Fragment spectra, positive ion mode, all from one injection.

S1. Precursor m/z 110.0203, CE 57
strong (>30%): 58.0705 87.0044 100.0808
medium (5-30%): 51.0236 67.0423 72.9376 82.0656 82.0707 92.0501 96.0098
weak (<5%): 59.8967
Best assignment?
Likely magnesium adduct ion: MgC2H4N3O+. A better scan would help confirm this. Elutes at 0.8 min.

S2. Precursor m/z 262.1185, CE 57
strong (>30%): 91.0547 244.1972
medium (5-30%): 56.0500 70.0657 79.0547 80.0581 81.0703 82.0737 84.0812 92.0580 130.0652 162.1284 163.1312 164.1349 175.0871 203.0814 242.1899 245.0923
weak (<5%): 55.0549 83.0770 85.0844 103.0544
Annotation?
The ion is C13H16N3O3+. A better scan would help confirm this. The spectrum may be mixed. Elutes at 0.9 min.

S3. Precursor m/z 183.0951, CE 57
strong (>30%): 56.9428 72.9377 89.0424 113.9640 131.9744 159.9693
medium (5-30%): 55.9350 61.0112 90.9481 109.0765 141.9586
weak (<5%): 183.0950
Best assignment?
Likely inorganic or metal-containing ion. The spectrum may be mixed. Elutes at 0.9 min.

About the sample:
Acquired on: Thermo Q Exactive HF hybrid Orbitrap
Run details: treatment: Vesamicolhydrochloride; dose: 20 µM; medium: Brain Heart Infusion; material: bacterial growth medium; run type: medium control; chromatography: HILIC; ACQUITY UPLC BEH Amide (150 x 2.1mm,1.7um)
Study: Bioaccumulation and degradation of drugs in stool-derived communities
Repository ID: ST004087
